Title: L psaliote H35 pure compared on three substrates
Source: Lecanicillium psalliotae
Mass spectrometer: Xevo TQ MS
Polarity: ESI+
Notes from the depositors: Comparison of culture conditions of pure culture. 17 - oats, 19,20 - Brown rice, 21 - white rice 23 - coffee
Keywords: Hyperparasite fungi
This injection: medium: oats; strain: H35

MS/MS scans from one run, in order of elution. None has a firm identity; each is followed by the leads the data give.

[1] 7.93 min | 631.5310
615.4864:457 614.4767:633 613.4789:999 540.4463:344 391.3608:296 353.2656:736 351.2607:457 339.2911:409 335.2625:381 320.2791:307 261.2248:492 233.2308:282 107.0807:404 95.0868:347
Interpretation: Best ion formula, uncertain: C40H71O5+. Much of the strong signal is not assigned to this ion.

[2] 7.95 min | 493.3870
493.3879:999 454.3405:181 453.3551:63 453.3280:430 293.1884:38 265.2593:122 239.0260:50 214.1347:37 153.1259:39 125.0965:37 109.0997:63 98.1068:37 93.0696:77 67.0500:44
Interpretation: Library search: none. Formula: undetermined. Low-mass fragments fit 125.0965 C8H13O+, 93.0696 C7H9+.

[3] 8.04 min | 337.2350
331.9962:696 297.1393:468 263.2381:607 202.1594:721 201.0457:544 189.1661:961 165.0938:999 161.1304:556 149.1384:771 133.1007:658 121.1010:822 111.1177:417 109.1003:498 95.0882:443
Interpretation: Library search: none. Formula: undetermined. Low-mass fragments fit 133.1007 C10H13+, 121.1010 C9H13+, 111.1177 C8H15+.

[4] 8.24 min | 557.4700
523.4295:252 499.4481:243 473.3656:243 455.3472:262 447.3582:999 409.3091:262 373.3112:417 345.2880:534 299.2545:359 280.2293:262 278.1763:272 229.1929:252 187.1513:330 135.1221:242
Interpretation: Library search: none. Formula: undetermined.

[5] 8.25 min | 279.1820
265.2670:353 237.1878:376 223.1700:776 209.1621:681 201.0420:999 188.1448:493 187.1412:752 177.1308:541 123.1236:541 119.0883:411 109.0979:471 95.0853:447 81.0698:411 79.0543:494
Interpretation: Best ion formula, uncertain: C14H23N4O2+.

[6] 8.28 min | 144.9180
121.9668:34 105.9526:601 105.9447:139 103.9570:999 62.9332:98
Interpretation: Likely inorganic or metal-containing ion. Confidence 0.80.

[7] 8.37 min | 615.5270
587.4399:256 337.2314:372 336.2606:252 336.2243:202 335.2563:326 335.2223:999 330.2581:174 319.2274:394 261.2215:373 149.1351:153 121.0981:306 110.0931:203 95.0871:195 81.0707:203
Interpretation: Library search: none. Formula: undetermined. Low-mass fragments fit 81.0707 C6H9+.

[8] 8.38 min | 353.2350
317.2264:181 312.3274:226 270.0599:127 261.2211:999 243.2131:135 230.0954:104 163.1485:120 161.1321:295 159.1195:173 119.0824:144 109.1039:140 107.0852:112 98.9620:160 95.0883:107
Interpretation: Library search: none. Tentative formulas, best first: C21H29N4O+ (36% of fragment height). Low-mass fragments fit 163.1485 C12H19+, 161.1321 C12H17+, 107.0852 C8H11+.

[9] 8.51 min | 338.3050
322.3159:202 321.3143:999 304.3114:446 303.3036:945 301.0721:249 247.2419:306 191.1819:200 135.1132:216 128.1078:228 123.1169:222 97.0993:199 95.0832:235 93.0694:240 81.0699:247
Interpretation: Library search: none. Formula: undetermined. Losses from the precursor: C3H9NO2 to 247.2419. Low-mass fragments fit 135.1132 C5H15N2O2+, 128.1078 C7H14NO+, 123.1169 C9H15+, 93.0694 C7H9+, 81.0699 C6H9+.

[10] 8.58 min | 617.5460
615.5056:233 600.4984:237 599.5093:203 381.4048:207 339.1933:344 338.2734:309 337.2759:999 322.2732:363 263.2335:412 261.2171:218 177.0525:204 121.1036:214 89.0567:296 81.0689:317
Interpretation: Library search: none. Formula: undetermined.

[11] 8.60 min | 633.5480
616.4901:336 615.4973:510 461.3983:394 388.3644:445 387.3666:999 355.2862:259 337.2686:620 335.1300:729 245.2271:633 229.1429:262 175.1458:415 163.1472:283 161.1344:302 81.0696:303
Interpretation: Best ion formula, uncertain: C40H73O5+.

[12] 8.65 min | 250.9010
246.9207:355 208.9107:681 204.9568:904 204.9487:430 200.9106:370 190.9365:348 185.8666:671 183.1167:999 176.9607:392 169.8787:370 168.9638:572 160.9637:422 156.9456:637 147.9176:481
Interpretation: Likely inorganic or metal-containing ion. Confidence 0.65.

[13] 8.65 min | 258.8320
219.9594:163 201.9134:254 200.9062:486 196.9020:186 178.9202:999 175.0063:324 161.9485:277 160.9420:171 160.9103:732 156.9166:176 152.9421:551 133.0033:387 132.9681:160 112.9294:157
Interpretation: Likely inorganic or metal-containing ion. Confidence 0.65.

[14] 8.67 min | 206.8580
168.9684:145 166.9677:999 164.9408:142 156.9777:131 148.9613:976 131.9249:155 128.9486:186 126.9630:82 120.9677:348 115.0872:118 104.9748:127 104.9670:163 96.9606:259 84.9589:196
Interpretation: Likely inorganic or metal-containing ion. Confidence 0.65.

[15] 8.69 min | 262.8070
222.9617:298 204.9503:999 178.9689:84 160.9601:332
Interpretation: Likely inorganic or metal-containing ion. Confidence 0.80.

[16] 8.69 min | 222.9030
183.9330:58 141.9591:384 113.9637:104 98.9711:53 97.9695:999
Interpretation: Likely inorganic or metal-containing ion. Confidence 0.80.

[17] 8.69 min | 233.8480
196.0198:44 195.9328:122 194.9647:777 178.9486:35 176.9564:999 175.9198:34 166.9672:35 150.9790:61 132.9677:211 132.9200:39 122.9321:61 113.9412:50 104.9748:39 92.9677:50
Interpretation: Likely inorganic or metal-containing ion. Confidence 0.80.

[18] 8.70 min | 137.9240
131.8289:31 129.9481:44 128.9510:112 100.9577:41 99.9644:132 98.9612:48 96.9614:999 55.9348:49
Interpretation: Likely inorganic or metal-containing ion. Confidence 0.80.

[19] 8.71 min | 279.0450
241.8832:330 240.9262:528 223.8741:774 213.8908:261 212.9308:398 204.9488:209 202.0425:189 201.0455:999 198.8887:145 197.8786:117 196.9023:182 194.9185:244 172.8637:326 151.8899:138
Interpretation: Likely inorganic or metal-containing ion. Confidence 0.65.

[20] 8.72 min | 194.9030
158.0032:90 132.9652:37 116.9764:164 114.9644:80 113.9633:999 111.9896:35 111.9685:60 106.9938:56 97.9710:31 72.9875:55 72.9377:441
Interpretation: Likely inorganic or metal-containing ion. Confidence 0.80.

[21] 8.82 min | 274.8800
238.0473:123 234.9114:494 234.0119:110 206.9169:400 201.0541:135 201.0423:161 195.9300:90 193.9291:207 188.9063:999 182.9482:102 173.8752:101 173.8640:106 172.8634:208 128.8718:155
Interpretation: Likely inorganic or metal-containing ion. Confidence 0.65.

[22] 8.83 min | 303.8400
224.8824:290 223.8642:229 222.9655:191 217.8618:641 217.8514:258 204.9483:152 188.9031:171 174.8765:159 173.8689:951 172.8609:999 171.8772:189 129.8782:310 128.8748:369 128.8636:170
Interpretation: Likely inorganic or metal-containing ion. Confidence 0.65.

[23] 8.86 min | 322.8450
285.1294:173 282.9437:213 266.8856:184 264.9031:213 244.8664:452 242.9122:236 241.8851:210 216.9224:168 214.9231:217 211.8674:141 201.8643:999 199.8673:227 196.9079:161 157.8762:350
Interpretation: Likely inorganic or metal-containing ion. Confidence 0.65.

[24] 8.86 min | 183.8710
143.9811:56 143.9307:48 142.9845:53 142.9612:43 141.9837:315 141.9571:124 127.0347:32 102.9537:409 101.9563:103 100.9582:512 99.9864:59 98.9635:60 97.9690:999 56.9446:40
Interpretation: Likely inorganic or metal-containing ion. Confidence 0.80.

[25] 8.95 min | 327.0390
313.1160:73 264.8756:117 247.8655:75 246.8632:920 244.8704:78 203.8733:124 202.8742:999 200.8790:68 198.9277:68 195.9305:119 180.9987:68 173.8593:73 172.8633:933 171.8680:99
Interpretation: Likely inorganic or metal-containing ion. Confidence 0.65.
